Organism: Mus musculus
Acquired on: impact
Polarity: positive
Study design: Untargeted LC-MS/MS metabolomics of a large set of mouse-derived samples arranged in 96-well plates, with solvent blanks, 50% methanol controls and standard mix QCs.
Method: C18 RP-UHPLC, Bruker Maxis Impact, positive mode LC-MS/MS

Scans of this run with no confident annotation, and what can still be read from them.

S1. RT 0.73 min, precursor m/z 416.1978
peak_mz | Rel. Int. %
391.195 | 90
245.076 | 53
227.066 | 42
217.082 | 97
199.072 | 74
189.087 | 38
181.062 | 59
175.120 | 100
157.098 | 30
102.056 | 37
Candidate ion formulas, none certain: C22H30N3O3S+, score 0.13. By mass alone: 102.056 C4H8NO2+.

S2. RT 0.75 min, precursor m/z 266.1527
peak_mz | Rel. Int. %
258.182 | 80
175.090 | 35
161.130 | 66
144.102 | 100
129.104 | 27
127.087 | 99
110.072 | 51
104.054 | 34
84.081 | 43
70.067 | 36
Neutral losses: C3H9NO2 to 175.090. By mass alone: 84.081 C5H10N+.

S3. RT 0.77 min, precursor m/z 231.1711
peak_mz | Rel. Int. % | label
129.104 | 3 | 
117.074 | 2 | 
116.071 | 10 | C5H10NO2+
87.100 | 4 | 
86.097 | 100 | C5H12N+
85.030 | 17 | C4H5O2+
84.082 | 2 | 
72.082 | 5 | C4H10N+
70.067 | 3 | 
69.071 | 5 | C5H9+
[M+H]+ of C11H22N2O3; a weak lead is H-Ile-Val-OH, CCC(C)C(N)C(=O)NC(C(=O)O)C(C)C or something close to it.
Ranked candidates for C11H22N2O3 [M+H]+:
50% H-Ile-Val-OH, CCC(C)C(N)C(=O)NC(C(=O)O)C(C)C
6% Leucylvaline, CC(C)CC(N)C(=O)NC(C(=O)O)C(C)C
44% none of these

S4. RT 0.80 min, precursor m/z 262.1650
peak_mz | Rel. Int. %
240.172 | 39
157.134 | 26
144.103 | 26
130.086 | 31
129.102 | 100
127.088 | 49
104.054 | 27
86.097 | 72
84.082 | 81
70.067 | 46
Tentative composition C12H24NO5+. This spectrum alone may not be enough to confirm it. Much of the strong signal is not assigned to this ion.

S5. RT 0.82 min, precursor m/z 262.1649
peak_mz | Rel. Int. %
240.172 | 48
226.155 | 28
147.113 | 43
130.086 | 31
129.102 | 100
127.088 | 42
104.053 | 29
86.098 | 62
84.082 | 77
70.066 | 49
Tentative composition C12H24NO5+. This spectrum alone may not be enough to confirm it. Much of the strong signal is not assigned to this ion.

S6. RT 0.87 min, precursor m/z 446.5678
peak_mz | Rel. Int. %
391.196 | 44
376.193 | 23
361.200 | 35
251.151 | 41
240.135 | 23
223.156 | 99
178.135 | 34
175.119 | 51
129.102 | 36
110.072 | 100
Unknown.

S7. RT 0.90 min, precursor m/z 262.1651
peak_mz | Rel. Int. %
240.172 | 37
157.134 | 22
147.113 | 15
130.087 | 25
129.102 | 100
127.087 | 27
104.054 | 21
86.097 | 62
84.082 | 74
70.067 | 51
Tentative composition C12H24NO5+. This spectrum alone may not be enough to confirm it. Much of the strong signal is not assigned to this ion.

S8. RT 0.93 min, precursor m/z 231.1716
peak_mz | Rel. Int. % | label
225.169 | 6 | 
147.113 | 6 | C6H15N2O2+
120.082 | 5 | 
117.075 | 7 | 
116.071 | 100 | C5H10NO2+
112.088 | 8 | 
86.097 | 90 | C5H12N+
84.081 | 14 | C5H10N+
72.083 | 9 | 
70.067 | 43 | 
Tentative composition C11H23N2O3+. A better scan would help confirm this.
Ranked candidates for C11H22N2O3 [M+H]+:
6% H-Ile-Val-OH, CCC(C)C(N)C(=O)NC(C(=O)O)C(C)C
5% Leucylvaline, CC(C)CC(N)C(=O)NC(C(=O)O)C(C)C
89% none of these
